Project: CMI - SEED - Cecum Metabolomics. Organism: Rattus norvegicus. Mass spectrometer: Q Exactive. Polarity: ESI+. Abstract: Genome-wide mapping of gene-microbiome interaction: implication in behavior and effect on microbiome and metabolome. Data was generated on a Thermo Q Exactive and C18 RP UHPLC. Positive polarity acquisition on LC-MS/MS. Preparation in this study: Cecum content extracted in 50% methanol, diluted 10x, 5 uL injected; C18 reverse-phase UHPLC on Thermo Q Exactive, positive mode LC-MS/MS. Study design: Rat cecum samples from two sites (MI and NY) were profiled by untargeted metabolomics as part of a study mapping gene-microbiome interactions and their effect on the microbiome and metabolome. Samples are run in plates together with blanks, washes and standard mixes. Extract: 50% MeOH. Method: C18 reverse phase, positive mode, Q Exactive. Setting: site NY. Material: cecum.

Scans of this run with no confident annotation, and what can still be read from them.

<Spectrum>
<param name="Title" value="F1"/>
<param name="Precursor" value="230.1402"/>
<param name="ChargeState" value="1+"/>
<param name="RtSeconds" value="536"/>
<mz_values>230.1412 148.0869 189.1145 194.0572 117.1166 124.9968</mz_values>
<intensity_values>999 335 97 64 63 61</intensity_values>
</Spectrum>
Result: Best ion formula, uncertain: C12H16N5+. (p = 0.68).
Peak formulas, by exact mass: m/z 148.0869 C8H10N3+ (loss of C4H6N2); m/z 230.1412 C12H16N5+ precursor

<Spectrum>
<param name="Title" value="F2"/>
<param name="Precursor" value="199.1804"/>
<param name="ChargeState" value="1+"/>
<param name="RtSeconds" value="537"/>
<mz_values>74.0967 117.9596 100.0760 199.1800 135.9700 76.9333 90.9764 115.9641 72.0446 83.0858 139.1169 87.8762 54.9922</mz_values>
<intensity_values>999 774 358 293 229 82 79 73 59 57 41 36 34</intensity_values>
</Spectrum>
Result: C11H23N2O+; most likely C11H22N2O as [M+H]+. No structure assigned. (p = 0.76).
Chance of each structure for C11H22N2O [M+H]+: 0.49 3-cyclohexyl-1,1-diethylurea, CCN(CC)C(=O)NC1CCCCC1; 0.51 not listed
Peak formulas, by exact mass: m/z 72.0446 C3H6NO+ (loss of C8H17N); m/z 74.0967 C4H12N+ (loss of C7H11NO); m/z 83.0858 C6H11+ (loss of C5H12N2O); m/z 100.0760 C5H10NO+ (loss of C6H13N); m/z 199.1800 C11H23N2O+ precursor

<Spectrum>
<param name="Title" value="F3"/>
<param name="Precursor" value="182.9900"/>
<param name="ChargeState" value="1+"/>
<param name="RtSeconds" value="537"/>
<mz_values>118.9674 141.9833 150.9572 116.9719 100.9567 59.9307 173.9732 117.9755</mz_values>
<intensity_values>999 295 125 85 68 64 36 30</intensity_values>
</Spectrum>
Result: Reads as inorganic or metal-containing ion. (p = 0.80)
